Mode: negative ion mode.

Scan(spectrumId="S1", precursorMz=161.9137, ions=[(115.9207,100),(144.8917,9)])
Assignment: Likely inorganic or metal-containing ion. Estimated probability 0.65. Retention 4.1 min. Energy setting: 40.

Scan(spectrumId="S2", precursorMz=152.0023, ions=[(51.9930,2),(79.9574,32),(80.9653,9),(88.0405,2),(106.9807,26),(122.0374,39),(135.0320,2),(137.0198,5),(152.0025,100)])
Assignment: C3H6NO4S-; most likely C3H7NO4S as [M-H]-. No structure assigned. Class: Organic sulfonic acids and derivatives. Estimated probability 0.99. The spectrum may be mixed. Retention 4.1 min. Energy setting: 40.
Structure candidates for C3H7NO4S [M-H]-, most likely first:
2-formamidoethanesulfonic acid, O=CNCCS(=O)(=O)O (in silico), p=16%
not listed, p=84%
Assigned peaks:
m/z 80.9653 HO3S- (C3H5NO lost)
m/z 88.0405 C3H6NO2- (O2S lost)
m/z 106.9807 C2H3O3S- (CH3NO lost)
m/z 152.0025 C3H6NO4S- precursor

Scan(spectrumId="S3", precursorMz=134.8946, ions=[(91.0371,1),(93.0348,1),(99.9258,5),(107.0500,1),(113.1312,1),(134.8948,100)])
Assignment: Unassigned. Retention 4.2 min. Energy setting: 40.

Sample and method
Mass spectrometer: Thermo Q Exactive HF-X Orbitrap
Preparation in this study: Serum extracted with 10 volumes ice-cold 80% methanol with 13C6-hippuric acid internal standard; HILIC (SeQuant ZIC-pHILIC) LC-MS on Q Exactive HF-X, full MS with polarity switching; pooled QC with data-dependent MS/MS.
Run type: pooled QC
Method: negative ion data-dependent MS/MS
Sample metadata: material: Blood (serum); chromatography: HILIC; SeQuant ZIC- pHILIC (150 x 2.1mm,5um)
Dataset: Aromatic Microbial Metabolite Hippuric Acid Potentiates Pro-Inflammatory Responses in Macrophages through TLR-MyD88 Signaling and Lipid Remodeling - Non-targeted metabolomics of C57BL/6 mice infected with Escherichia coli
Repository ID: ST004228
